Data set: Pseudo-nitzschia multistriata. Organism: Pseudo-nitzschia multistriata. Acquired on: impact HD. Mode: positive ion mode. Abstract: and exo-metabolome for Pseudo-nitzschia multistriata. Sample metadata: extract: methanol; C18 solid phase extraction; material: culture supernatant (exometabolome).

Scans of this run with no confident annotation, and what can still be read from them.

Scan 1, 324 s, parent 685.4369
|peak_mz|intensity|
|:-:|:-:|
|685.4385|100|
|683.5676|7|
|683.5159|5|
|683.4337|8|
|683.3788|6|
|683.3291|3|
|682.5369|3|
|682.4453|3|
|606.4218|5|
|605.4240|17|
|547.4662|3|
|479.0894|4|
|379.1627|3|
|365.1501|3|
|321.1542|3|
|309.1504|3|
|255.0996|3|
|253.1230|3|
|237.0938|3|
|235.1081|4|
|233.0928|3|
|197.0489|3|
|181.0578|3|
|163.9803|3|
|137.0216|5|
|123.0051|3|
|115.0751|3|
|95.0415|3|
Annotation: Tentative composition C42H63NaO4P+. Another ion of the same compound would help confirm this.

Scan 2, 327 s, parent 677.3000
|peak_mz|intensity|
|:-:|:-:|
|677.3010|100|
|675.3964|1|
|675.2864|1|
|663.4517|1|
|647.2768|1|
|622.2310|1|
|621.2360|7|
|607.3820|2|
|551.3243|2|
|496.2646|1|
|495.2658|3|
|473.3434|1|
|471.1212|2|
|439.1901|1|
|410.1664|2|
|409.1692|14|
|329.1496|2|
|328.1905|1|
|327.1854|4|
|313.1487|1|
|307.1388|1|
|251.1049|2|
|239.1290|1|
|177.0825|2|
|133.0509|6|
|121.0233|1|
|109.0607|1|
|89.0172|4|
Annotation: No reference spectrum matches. Formula: undetermined. Precursor loses C4H8 to 621.2360. Small ions: 133.0509 C6H5N4+.

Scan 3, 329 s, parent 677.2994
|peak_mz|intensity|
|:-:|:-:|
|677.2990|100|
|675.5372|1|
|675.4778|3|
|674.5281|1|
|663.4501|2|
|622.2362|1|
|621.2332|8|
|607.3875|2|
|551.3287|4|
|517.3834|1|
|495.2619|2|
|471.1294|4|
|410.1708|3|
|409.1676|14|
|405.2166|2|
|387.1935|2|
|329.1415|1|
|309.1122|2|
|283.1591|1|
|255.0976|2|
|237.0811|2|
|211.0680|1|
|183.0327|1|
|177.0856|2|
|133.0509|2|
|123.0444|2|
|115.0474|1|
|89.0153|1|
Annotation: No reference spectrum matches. Formula: undetermined. Small ions: 133.0509 C6H5N4+.

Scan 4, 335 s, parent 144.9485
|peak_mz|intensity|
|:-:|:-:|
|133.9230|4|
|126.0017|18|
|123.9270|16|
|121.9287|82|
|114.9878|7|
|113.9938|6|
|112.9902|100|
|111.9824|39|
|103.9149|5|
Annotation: Likely inorganic or metal-containing ion.

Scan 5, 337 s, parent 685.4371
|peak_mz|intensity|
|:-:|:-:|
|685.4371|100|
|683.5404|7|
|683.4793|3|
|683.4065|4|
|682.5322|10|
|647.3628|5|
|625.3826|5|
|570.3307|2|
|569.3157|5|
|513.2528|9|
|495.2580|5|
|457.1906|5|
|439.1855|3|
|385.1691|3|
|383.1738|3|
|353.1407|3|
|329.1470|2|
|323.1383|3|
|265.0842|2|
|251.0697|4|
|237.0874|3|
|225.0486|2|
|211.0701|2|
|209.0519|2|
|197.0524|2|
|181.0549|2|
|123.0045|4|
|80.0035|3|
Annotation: Ion formula C42H63NaO4P+; adduct and structure open. Another ion of the same compound would help confirm this.

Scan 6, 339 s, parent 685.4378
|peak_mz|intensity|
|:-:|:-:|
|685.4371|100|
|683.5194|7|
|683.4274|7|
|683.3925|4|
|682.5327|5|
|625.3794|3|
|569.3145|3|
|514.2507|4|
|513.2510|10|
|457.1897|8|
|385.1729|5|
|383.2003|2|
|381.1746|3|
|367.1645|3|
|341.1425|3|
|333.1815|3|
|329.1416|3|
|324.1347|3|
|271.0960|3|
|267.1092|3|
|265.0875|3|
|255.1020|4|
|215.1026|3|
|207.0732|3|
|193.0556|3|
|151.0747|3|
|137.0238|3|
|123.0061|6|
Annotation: Ion formula C42H63NaO4P+; adduct and structure open. Another ion of the same compound would help confirm this.

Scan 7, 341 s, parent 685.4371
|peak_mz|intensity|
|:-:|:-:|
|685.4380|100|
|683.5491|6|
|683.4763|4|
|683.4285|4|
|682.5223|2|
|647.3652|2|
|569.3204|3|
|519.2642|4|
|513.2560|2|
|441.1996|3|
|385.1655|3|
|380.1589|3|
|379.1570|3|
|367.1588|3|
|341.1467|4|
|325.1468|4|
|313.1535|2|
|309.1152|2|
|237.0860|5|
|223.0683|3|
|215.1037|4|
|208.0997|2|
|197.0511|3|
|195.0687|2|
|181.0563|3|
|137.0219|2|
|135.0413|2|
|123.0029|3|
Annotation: Tentative composition C42H63NaO4P+. Another ion of the same compound would help confirm this.

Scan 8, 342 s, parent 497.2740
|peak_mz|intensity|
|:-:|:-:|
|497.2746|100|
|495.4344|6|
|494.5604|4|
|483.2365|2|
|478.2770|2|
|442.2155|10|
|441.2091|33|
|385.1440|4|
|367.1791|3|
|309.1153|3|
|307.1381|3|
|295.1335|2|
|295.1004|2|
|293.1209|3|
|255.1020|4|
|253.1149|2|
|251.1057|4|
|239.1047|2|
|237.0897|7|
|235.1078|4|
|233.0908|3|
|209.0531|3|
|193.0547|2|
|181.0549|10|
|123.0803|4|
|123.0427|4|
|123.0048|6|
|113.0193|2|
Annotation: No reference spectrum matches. Formula: undetermined. Small ions: 123.0803 C8H11O+.

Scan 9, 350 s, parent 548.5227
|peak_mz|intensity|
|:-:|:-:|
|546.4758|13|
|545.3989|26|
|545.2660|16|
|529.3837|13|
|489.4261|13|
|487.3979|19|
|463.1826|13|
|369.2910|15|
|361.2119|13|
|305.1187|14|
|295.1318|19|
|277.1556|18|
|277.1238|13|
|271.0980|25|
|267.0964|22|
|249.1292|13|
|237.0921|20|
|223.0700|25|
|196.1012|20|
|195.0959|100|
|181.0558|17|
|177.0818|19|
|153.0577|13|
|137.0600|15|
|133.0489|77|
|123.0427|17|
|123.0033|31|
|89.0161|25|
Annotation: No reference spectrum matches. Formula: undetermined. Small ions: 137.0600 C8H9O2+.

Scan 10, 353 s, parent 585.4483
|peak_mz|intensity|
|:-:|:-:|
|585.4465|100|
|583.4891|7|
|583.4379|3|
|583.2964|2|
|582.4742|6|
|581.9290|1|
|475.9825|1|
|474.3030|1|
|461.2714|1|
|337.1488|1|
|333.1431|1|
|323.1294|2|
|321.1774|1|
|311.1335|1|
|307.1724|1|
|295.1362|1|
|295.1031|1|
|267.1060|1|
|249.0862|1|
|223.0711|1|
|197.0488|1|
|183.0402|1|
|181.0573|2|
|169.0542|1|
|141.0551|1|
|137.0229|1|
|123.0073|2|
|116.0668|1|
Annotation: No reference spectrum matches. Formula: undetermined. Small ions: 141.0551 C7H9O3+, 137.0229 C7H5O3+.

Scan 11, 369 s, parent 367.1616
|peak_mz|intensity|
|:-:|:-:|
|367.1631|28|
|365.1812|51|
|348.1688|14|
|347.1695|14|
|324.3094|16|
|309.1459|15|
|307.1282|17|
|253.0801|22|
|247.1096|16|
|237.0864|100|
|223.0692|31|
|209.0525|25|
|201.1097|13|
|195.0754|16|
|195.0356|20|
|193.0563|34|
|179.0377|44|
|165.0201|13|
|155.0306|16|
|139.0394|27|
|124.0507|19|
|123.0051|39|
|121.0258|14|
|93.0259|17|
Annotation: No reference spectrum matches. Formula: undetermined. Small ions: 139.0394 C7H7O3+, 124.0507 C5H6N3O+.

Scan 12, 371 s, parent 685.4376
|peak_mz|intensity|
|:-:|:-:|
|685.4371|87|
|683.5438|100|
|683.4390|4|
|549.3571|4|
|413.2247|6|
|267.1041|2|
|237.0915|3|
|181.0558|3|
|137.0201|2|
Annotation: Ion formula C42H63NaO4P+; adduct and structure open. Another ion of the same compound would help confirm this.

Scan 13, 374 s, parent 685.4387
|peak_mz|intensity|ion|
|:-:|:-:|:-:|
|685.4374|100|C42H63NaO4P+ precursor|
|683.5547|4||
|683.4258|11||
|682.5256|4||
|551.3698|2||
|550.3643|4||
|549.3610|12||
|513.2438|1||
|415.2206|2||
|414.2290|11||
|413.2252|27|C25H34O3P+|
|411.1837|1||
|357.1463|2||
|341.1359|1||
|324.1378|2||
|311.1346|2||
|251.1035|2||
|245.0248|3||
|237.0938|1||
|221.0927|2||
|211.0702|2||
|209.0516|2||
|197.0509|2||
|195.0721|2||
|181.0554|1||
|179.0745|2||
|153.0188|1||
|137.0240|3||
Annotation: Tentative composition C42H63NaO4P+. Another ion of the same compound would help confirm this.

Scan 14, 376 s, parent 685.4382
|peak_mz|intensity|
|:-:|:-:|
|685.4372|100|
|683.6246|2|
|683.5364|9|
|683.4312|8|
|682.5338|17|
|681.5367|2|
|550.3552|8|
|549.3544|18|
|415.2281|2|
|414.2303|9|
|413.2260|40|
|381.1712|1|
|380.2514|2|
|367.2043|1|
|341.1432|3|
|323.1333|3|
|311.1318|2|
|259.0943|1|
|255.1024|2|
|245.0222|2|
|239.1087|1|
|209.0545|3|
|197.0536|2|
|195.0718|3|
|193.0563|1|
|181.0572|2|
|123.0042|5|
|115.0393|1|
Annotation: Tentative composition C42H63NaO4P+. Another ion of the same compound would help confirm this.

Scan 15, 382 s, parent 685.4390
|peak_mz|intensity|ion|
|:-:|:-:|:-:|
|685.4380|69|C42H63NaO4P+ precursor|
|683.5454|3||
|683.4163|4||
|551.3597|2||
|550.3566|9||
|549.3545|37||
|415.2222|5||
|414.2279|29||
|413.2245|100|C25H34O3P+|
|245.0227|5||
|197.0505|3||
|137.0233|2||
|123.0035|2||
Annotation: Tentatively Tris(2,4-di-tert-butylphenyl)phosphate, CC(C)(C)c1ccc(OP(=O)(Oc2ccc(C(C)(C)C)cc2C(C)(C)C)Oc2ccc(C(C)(C)C)cc2C(C)(C)C)c(C(C)(C)C)c1 (C42H63O4P, [M+Na]+). Another ion of the same compound would help confirm this.

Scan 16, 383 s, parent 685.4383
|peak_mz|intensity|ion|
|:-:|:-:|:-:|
|685.4372|100|C42H63NaO4P+ precursor|
|683.5383|2||
|683.4385|5||
|550.3569|8||
|549.3577|25||
|415.2309|3||
|414.2274|16||
|413.2251|65|C25H34O3P+|
|395.2102|3||
|383.1951|2||
|381.1736|2||
|367.1605|1||
|355.1594|2||
|341.1500|2||
|329.1506|2||
|323.1344|2||
|313.1408|1||
|309.1501|2||
|283.0927|1||
|253.1219|1||
|253.0824|1||
|251.1027|2||
|245.0246|6||
|209.0553|1||
|197.0524|2||
|181.0604|1||
|137.0225|2||
|123.0043|4||
Annotation: Tentative composition C42H63NaO4P+. Another ion of the same compound would help confirm this.

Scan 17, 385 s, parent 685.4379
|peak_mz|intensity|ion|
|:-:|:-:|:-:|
|685.4384|100|C42H63NaO4P+ precursor|
|683.5412|2||
|683.4362|3||
|629.5417|1||
|550.3599|3||
|549.3580|9||
|415.2280|2||
|414.2300|5||
|413.2253|36|C25H34O3P+|
|396.2049|1||
|395.2059|2||
|383.1914|1||
|367.1690|2||
|323.1299|3||
|309.1517|1||
|295.1295|2||
|295.1001|2||
|267.1015|2||
|253.0791|1||
|251.1041|1||
|245.0293|2||
|223.0714|1||
|209.0557|2||
|179.0388|1||
|177.0560|1||
|151.0417|1||
|137.0219|2||
|123.0069|2||
Annotation: Tentatively Tris(2,4-di-tert-butylphenyl)phosphate, CC(C)(C)c1ccc(OP(=O)(Oc2ccc(C(C)(C)C)cc2C(C)(C)C)Oc2ccc(C(C)(C)C)cc2C(C)(C)C)c(C(C)(C)C)c1 or a related isomer (C42H63O4P, [M+Na]+). Another ion of the same compound would help confirm this.

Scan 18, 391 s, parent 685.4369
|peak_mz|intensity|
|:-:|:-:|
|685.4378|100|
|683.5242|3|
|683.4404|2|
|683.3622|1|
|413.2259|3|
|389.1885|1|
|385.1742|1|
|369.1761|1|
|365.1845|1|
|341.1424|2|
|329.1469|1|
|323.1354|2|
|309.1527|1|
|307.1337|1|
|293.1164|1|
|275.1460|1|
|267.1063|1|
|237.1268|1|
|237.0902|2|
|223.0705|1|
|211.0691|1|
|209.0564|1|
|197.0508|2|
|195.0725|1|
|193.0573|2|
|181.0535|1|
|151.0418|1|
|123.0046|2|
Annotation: Ion formula C42H63NaO4P+; adduct and structure open. Another ion of the same compound would help confirm this.

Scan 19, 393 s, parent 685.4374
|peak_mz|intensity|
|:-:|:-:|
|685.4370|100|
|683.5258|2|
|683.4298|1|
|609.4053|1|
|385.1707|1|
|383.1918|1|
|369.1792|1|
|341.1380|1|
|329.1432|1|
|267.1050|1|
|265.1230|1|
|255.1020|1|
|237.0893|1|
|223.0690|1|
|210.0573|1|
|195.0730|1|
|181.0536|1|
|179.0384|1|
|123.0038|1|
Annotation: Ion formula C42H63NaO4P+; adduct and structure open. Another ion of the same compound would help confirm this.
